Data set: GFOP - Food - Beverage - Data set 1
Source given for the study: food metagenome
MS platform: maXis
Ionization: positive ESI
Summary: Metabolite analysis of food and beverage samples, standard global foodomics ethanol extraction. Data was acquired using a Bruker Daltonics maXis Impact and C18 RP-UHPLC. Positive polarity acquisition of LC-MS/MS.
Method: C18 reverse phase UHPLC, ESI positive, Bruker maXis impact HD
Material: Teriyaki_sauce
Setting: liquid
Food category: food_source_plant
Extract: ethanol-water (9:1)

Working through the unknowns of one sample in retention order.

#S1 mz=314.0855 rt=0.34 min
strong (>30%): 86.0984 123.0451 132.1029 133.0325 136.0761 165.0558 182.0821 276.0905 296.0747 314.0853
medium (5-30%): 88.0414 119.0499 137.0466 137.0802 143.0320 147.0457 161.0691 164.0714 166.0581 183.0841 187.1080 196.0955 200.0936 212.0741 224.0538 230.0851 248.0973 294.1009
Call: Tentative composition C11H17NNaO8+. This scan alone may not settle the call. Confidence 0.73.
Candidates for C11H17NO8 [M+Na]+, with the chance of each: N-Fructosyl pyroglutamate, O=C(O)C1CCC(=O)N1CC1(O)OC(CO)C(O)C1O: 9%; O=C(O)C1CCC(=O)N1CC1(O)OCC(O)C(O)C1O: 4%; O=C(O)C1CCC(=O)N1C1(CO)OC(CO)C(O)C1O: 3%; something else: 84%
Assigned peaks: 119.0499 C8H7O+; 123.0451 C7H7O2+; 132.1029 C6H14NO2+; 136.0761 C8H10NO+; 143.0320 C4H8NaO4+; 147.0457 C9H7O2+; 164.0714 C9H10NO2+; 165.0558 C9H9O3+; 182.0821 C9H12NO3+; 196.0955 C8H15NNaO3+; 200.0936 C9H14NO4+; 224.0538 C8H11NNaO5+ (loss of C3H6O3); 296.0747 C11H15NNaO7+ (loss of H2O); 314.0853 precursor

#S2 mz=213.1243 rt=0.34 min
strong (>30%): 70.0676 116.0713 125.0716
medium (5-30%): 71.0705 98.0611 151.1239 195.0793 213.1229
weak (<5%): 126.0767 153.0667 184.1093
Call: Ion C10H17N2O3+, likely [M+H]+ of C10H16N2O3; structure open. Some main peaks are unassigned, so the spectrum may be mixed.

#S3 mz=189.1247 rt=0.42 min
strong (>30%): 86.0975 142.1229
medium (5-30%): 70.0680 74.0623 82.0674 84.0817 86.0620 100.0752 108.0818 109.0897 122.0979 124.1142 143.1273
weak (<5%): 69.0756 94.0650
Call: Ion C8H17N2O3+, likely [M+H]+ of C8H16N2O3; structure open.

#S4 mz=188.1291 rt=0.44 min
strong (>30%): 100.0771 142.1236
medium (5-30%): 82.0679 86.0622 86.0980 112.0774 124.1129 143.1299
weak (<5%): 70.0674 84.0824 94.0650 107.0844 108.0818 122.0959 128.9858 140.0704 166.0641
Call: [M+H]+ of C9H17NO3; probably 4-methyl-2-(2-oxopropylamino)pentanoic acid, CC(=O)CNC(CC(C)C)C(=O)O or a near isomer. Confidence 0.72.
Candidates for C9H17NO3 [M+H]+, with the chance of each: 4-methyl-2-(2-oxopropylamino)pentanoic acid, CC(=O)CNC(CC(C)C)C(=O)O: 72%; CC(C)CC(NC(C)C=O)C(=O)O: 6%; something else: 22%
Assigned peaks: 84.0824 C5H10N+; 86.0980 C5H12N+; 100.0771 C5H10NO+ (loss of C4H8O2); 112.0774 C6H10NO+ (loss of C3H8O2); 124.1129 C8H14N+ (loss of CH2O2 + H2O); 142.1236 C8H16NO+ (loss of CH2O2)

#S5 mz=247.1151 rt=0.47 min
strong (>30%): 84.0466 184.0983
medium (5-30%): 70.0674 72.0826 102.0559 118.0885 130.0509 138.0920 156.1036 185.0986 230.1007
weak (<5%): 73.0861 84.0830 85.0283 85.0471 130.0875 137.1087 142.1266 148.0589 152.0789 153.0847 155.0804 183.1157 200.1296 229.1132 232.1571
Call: No annotation.

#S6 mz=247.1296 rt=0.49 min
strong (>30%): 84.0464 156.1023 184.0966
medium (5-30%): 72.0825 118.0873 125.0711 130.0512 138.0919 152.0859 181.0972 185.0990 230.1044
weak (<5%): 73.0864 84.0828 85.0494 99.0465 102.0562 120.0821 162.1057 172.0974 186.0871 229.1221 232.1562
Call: Ion formula C10H19N2O5+; adduct and structure open. This scan alone may not settle the call.

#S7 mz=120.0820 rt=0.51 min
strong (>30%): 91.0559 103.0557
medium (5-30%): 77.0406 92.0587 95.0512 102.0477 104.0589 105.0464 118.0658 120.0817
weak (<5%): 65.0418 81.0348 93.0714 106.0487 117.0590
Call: Ion formula C8H10N+; adduct and structure open. This scan alone may not settle the call.

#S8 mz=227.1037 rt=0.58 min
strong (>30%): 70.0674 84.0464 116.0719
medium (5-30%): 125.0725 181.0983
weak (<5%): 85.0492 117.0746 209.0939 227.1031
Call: Ion formula C10H15N2O4+; adduct and structure open. This scan alone may not settle the call. Some main peaks are unassigned, so the spectrum may be mixed.

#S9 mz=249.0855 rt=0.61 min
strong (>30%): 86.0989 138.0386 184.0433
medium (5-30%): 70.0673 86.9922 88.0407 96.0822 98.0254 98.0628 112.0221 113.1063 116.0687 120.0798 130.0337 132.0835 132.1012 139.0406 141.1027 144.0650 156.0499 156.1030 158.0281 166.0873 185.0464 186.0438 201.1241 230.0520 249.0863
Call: Ion formula C10H14N2NaO4+; adduct and structure open. This ion alone may not settle the call. Some main peaks are unassigned, so the spectrum may be mixed.

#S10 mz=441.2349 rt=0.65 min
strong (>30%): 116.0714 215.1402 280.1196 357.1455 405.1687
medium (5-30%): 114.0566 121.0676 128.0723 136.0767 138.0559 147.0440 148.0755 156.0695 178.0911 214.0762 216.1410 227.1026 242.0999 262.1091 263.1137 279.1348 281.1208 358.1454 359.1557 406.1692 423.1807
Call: Ion C20H33N4O7+, likely [M+H]+ of C20H32N4O7; structure open. Confidence 0.87.
Assigned peaks: 114.0566 C5H8NO2+; 116.0714 C5H10NO2+; 128.0723 C6H10NO2+; 136.0767 C8H10NO+; 138.0559 C7H8NO2+; 215.1402 C10H19N2O3+; 227.1026 C10H15N2O4+; 242.0999 C6H16N3O7+; 262.1091 C14H16NO4+; 263.1137 C11H19O7+; 279.1348 C14H19N2O4+; 280.1196 C14H18NO5+

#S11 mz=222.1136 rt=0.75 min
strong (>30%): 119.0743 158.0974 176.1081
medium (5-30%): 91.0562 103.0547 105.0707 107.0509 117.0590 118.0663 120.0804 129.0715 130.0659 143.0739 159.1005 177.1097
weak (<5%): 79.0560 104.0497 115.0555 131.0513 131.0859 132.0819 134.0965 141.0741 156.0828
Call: [M+H]+ of C12H15NO3; best candidate, uncertain: 2-(2-oxopropylamino)-3-phenylpropanoic acid, CC(=O)CNC(Cc1ccccc1)C(=O)O. Likely class: Carboxylic acids and derivatives. Confidence 0.63.
Candidates for C12H15NO3 [M+H]+, with the chance of each: 2-(2-oxopropylamino)-3-phenylpropanoic acid, CC(=O)CNC(Cc1ccccc1)C(=O)O: 63%; something else: 37%
Assigned peaks: 103.0547 C8H7+; 105.0707 C8H9+; 107.0509 C7H7O+; 117.0590 C8H7N+•; 118.0663 C8H8N+; 119.0743 C8H9N+•; 129.0715 C10H9+ (loss of C2H7NO3); 130.0659 C9H8N+ (loss of C3H8O3); 131.0859 C10H11+ (loss of C2H5NO3); 132.0819 C9H10N+ (loss of C3H6O3); 143.0739 C10H9N+•; 156.0828 C11H10N+ (loss of CH6O3); 158.0974 C11H12N+ (loss of CH2O2 + H2O); 176.1081 C11H14NO+ (loss of CH2O2)

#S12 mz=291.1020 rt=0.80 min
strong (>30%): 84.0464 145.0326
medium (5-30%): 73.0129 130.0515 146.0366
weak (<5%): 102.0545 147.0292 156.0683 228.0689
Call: [M+H]+ of C11H18N2O5S; best candidate, uncertain: CC=CSCC(NC(=O)CCC(N)C(=O)O)C(=O)O. Likely class: Carboxylic acids and derivatives. Confidence 0.63.
Candidates for C11H18N2O5S [M+H]+, with the chance of each: CC=CSCC(NC(=O)CCC(N)C(=O)O)C(=O)O: 63%; something else: 37%
Assigned peaks: 130.0515 C5H8NO3+; 145.0326 C6H9O2S+

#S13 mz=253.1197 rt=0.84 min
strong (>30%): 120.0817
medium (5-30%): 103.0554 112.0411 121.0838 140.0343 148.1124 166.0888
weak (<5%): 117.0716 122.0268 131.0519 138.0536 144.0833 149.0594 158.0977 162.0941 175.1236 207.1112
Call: [M+H]+ of C12H16N2O4; a weak lead is Ser-phe, NC(CO)C(=O)NC(Cc1ccccc1)C(=O)O or something close to it. Likely class: Carboxylic acids and derivatives. Confidence 0.66.
Candidates for C12H16N2O4 [M+H]+, with the chance of each: Ser-phe, NC(CO)C(=O)NC(Cc1ccccc1)C(=O)O: 39%; H-Phe-Ser-OH, NC(Cc1ccccc1)C(=O)NC(CO)C(=O)O: 3%; something else: 58%
Assigned peaks: 103.0554 C8H7+; 112.0411 C5H6NO2+; 120.0817 C8H10N+; 140.0343 C6H6NO3+; 148.1124 C10H14N+; 175.1236 C11H15N2+ (loss of CH2O4)

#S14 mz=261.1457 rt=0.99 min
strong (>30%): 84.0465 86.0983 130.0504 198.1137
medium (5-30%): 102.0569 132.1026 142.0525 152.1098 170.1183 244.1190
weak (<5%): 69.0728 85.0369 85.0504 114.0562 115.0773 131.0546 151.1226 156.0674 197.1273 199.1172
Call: Ion formula C11H21N2O5+; adduct and structure open. This scan alone may not settle the call. Some main peaks are unassigned, so the spectrum may be mixed.

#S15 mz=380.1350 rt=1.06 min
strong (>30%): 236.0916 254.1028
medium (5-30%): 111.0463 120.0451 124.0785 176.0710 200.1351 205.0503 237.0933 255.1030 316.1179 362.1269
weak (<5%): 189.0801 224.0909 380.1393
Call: Tentative composition C18H22NO8+. Confidence 0.74.
Assigned peaks: 120.0451 C7H6NO+; 176.0710 C10H10NO2+; 205.0503 C11H9O4+; 236.0916 C12H14NO4+; 254.1028 C12H16NO5+; 255.1030 C16H15O3+; 362.1269 C18H20NO7+ (loss of H2O); 380.1393 precursor
